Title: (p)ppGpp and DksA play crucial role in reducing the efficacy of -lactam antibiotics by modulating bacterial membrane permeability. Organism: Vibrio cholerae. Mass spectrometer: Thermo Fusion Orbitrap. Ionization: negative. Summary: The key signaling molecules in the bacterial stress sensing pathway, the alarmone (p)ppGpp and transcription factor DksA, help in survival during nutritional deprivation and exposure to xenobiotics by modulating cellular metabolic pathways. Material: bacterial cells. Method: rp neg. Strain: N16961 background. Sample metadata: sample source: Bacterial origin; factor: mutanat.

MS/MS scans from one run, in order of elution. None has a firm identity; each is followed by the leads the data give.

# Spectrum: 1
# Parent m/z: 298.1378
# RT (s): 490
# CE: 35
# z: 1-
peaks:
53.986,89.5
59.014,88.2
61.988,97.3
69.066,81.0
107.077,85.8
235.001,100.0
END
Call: Composition C15H21O6-; not identified further. The selected precursor is its M+1 isotope peak.

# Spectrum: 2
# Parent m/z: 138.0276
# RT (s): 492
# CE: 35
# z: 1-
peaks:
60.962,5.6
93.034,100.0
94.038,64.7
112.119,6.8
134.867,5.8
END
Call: Ion C7H5O3-, likely [M-H]- of C7H6O3; structure open. The selected precursor is its M+1 isotope peak. Estimated probability 0.89.

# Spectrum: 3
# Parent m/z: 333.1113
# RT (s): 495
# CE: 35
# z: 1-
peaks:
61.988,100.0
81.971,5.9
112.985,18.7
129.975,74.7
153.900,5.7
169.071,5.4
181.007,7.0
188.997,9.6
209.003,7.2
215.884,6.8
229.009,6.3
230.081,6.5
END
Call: Composition C15H22ClO6-; not identified further. This ion alone may not settle the call. Some main peaks are unassigned, so the spectrum may be mixed. The spectrum may be mixed.

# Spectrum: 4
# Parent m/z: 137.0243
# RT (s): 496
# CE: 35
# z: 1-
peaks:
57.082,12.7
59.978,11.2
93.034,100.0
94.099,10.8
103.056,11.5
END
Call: Ion C7H5O3-, likely [M-H]- of C7H6O3; structure open. Estimated probability 0.90.
Ranked candidates for C7H6O3 [M-H]-: Salicylic acid, O=C(O)c1ccccc1O: 34%; 4-Hydroxybenzoic acid, O=C(O)c1ccc(O)cc1: 3%; something else: 63%
Peak assignments: m/z 93.034 C6H5O- loss of CO2

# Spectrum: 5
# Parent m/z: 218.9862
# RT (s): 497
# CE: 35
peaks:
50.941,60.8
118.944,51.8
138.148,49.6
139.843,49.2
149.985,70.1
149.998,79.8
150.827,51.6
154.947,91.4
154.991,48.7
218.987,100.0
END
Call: Likely inorganic or metal-containing ion. Estimated probability 0.65.

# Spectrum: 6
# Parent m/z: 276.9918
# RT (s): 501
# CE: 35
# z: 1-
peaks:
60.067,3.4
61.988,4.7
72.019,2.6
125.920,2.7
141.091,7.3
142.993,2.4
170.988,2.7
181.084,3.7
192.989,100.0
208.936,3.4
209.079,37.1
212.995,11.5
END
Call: Ion C6H4F6NaO4-, likely [M-H+HCOONa]- of C5H4F6O2; structure open. This ion alone may not settle the call. Estimated probability 0.90.
Peak assignments: m/z 212.995 C5H3F5NaO2- loss of CHFO2; m/z 192.989 C5H2F4NaO2- loss of CH2F2O2

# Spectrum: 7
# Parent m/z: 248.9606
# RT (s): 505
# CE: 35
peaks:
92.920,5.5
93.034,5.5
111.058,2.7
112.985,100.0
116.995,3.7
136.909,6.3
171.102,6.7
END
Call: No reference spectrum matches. No confident formula.

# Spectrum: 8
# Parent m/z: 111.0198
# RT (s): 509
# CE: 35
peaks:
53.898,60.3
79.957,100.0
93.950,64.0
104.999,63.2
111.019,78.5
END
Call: Likely inorganic or metal-containing ion. Estimated probability 0.65.

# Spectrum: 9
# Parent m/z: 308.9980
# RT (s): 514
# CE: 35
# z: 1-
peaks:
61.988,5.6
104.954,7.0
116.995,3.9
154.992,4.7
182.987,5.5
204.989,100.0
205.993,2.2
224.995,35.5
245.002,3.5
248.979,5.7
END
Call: Tentative composition C7H5F7NaO4-. This ion alone may not settle the call. Estimated probability 0.86.
Peak assignments: m/z 248.979 C7F7O2- loss of H5NaO2; m/z 224.995 C6H3F5NaO2- loss of CH2F2O2; m/z 182.987 C6F5O- loss of CH5F2NaO3

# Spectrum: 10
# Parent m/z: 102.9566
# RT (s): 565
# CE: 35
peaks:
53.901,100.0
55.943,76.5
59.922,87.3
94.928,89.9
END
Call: Likely inorganic or metal-containing ion. Estimated probability 0.65.

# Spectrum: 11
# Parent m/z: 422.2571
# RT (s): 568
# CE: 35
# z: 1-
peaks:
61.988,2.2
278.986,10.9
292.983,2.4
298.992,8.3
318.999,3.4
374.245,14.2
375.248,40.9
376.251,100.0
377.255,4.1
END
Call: Tentative composition C22H34N3O5-. The selected precursor is its M+2 isotope peak.

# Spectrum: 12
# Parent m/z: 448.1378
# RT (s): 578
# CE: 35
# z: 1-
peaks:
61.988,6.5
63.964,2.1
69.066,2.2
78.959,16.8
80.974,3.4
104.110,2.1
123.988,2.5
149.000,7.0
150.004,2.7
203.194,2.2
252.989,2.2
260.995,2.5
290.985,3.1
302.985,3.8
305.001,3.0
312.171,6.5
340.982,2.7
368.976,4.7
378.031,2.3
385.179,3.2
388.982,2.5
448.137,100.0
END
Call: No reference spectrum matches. Ranked ion formulas (unconfirmed): C18H27NO10P- 0.29.

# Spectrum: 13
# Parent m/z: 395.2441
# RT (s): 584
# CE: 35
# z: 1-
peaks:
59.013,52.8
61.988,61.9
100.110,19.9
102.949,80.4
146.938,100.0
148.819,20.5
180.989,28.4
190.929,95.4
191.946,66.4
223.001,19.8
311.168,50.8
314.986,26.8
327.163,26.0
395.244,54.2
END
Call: Tentative composition C22H35O6-. Some main peaks are unassigned, so the spectrum may be mixed. The spectrum may be mixed.

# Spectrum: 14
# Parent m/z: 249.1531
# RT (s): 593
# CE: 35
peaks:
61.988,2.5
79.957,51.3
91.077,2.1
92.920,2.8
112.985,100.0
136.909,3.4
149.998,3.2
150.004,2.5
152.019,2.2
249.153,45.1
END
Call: Composition C12H25O3S-; not identified further. Some main peaks are unassigned, so the spectrum may be mixed. The spectrum may be mixed.

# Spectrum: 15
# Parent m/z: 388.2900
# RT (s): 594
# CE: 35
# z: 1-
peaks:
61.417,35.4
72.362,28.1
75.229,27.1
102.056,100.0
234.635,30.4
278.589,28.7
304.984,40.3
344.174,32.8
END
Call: Tentative composition C20H39N2O5-. The selected precursor is its M+1 isotope peak.

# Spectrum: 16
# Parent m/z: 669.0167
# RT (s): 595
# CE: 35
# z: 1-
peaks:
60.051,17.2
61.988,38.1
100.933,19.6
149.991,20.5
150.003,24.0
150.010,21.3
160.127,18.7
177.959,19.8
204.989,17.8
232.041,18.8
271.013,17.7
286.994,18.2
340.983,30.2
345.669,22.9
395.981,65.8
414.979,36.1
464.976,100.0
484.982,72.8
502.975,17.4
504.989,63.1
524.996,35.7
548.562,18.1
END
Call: Likely inorganic or metal-containing ion. Estimated probability 0.80.

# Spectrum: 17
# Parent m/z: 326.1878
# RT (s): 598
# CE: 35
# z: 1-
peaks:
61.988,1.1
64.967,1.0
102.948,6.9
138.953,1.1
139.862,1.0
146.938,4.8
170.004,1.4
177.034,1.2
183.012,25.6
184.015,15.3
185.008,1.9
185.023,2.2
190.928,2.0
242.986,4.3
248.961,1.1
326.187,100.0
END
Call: Composition C18H29O3S-; not identified further. The selected precursor is its M+1 isotope peak.

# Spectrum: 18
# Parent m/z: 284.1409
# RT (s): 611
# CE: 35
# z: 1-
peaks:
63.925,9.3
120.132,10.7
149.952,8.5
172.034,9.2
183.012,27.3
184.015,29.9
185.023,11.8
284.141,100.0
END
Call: Composition C15H23O3S-; not identified further. The selected precursor is its M+1 isotope peak.

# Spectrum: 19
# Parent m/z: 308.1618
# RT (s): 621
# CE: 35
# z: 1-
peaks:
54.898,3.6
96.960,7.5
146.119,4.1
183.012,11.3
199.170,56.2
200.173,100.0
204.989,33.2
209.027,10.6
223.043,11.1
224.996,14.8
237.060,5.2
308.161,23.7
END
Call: Tentative composition C14H27O5S-. The selected precursor is its M+1 isotope peak.

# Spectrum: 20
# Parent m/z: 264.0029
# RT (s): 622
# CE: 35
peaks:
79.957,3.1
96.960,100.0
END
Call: Likely inorganic or metal-containing ion. Estimated probability 0.65.

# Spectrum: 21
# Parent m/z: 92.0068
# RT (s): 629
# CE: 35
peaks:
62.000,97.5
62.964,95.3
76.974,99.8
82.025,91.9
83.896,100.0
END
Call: Likely inorganic or metal-containing ion. Estimated probability 0.65.

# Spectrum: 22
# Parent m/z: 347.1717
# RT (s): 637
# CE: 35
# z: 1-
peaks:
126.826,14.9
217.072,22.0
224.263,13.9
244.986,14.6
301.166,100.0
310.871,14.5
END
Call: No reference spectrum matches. Ranked ion formulas (unconfirmed): C16H27O8- 0.69. Under C16H27O8-: fragments: 301.166 C15H25O6-, 217.072 C9H13O6-. Precursor loses CH2O2 to 301.166.
